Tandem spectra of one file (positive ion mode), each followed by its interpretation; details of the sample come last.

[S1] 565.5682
	115.963 = 4
	117.959 = 5
	223.101 = 5
	281.297 = 16
	282.279 = 100 (C18H36NO+)
	283.284 = 30
	284.288 = 5
	299.305 = 22 (C18H39N2O+)
	309.326 = 20 (C20H41N2+)
	310.312 = 98 (C20H40NO+)
	311.316 = 35
	327.339 = 20
	328.338 = 9
	565.571 = 5 (precursor)
Interpretation: Tentative composition C36H73N2O2+. This spectrum alone may not be enough to confirm it. Confidence 0.77. Retention 689 s.
Ranked candidates for C36H72N2O2 [M+H]+: 0.11 N-[2-(hexadecanoylamino)ethyl]octadecanamide, CCCCCCCCCCCCCCCCCC(=O)NCCNC(=O)CCCCCCCCCCCCCCC; 0.05 CCCCCCCCCCCCCCCC(=O)NCCN(CC)C(=O)CCCCCCCCCCCCCCC (in silico); 0.84 none of these

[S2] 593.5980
	115.965 = 11
	117.960 = 7
	179.002 = 8
	197.007 = 6
	267.087 = 5
	282.275 = 6
	309.326 = 25 (C20H41N2+)
	310.310 = 100 (C20H40NO+)
	311.315 = 21
	327.336 = 22 (C20H43N2O+)
	355.066 = 6
	433.302 = 26
	434.304 = 7
Interpretation: C38H77N2O2+; most likely C38H76N2O2 as [M+H]+. No structure assigned. A better scan would help confirm this. Confidence 0.90. Retention 661 s.
Ranked candidates for C38H76N2O2 [M+H]+: 0.39 CCCCCCCCCCCCCCCCCC(=O)NCCNC(=O)CCCCCCCCCCCCCCCCC; 0.11 N-(2-aminoethyl)-N-octadecanoyloctadecanamide, CCCCCCCCCCCCCCCCCC(=O)N(CCN)C(=O)CCCCCCCCCCCCCCCCC; 0.50 none of these

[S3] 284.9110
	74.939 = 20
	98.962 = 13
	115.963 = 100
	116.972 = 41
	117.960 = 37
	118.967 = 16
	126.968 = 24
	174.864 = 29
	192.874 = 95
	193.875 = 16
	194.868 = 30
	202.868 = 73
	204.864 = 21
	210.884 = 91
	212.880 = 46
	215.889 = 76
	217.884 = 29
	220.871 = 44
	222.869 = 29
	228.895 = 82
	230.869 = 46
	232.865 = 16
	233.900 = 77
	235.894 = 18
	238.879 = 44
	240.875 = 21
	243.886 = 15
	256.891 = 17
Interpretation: Reads as inorganic or metal-containing ion. Confidence 0.80. Retention 667 s.

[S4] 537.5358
	281.295 = 16 (C18H37N2+)
	282.280 = 100 (C18H36NO+)
	283.283 = 21
	299.306 = 19 (C18H39N2O+)
	300.309 = 4
Interpretation: [M+H]+ of C34H68N2O2; a weak lead is N-[2-(hexadecanoylamino)ethyl]hexadecanamide, CCCCCCCCCCCCCCCC(=O)NCCNC(=O)CCCCCCCCCCCCCCC or something close to it. Class: Fatty Acyls. Confidence 0.68. Retention 701 s.
Ranked candidates for C34H68N2O2 [M+H]+: 0.68 N-[2-(hexadecanoylamino)ethyl]hexadecanamide, CCCCCCCCCCCCCCCC(=O)NCCNC(=O)CCCCCCCCCCCCCCC; 0.32 none of these

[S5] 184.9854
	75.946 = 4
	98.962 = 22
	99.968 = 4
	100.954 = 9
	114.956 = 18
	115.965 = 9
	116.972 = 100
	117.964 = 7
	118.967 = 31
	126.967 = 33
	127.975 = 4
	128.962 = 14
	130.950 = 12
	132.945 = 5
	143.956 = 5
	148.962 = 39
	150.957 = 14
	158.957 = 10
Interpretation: Reads as inorganic or metal-containing ion. Confidence 0.80. Retention 681 s.

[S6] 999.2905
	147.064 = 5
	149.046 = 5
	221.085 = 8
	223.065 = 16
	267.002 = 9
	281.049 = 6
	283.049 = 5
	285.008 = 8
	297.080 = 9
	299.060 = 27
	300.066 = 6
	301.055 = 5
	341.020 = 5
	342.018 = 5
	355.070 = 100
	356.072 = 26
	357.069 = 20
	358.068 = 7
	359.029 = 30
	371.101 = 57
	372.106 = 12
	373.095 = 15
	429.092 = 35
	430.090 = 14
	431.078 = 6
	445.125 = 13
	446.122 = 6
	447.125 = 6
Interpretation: Reads as siloxane background ion. Confidence 0.95. Retention 699 s.

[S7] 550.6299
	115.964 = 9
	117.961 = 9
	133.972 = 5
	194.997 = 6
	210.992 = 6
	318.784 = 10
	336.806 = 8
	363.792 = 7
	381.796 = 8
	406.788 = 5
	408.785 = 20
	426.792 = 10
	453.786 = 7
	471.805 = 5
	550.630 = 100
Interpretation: Reads as inorganic or metal-containing ion. Confidence 0.80. Retention 673 s.

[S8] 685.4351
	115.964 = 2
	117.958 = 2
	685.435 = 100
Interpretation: [M+Na]+ of C42H63O4P; best candidate, uncertain: Tris(2,4-di-tert-butylphenyl)phosphate, CC(C)(C)c1ccc(OP(=O)(Oc2ccc(C(C)(C)C)cc2C(C)(C)C)Oc2ccc(C(C)(C)C)cc2C(C)(C)C)c(C(C)(C)C)c1. A better scan would help confirm this. Confidence 0.63. Retention 687 s.
Ranked candidates for C42H63O4P [M+Na]+: 0.63 Tris(2,4-di-tert-butylphenyl)phosphate, CC(C)(C)c1ccc(OP(=O)(Oc2ccc(C(C)(C)C)cc2C(C)(C)C)Oc2ccc(C(C)(C)C)cc2C(C)(C)C)c(C(C)(C)C)c1; 0.37 none of these

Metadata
Organism: Acinonyx jubatus
MS platform: maXis
Time: Day 15
Material: feces
Health: unhealthy
Method: C18 positive ESI maXis
Dataset: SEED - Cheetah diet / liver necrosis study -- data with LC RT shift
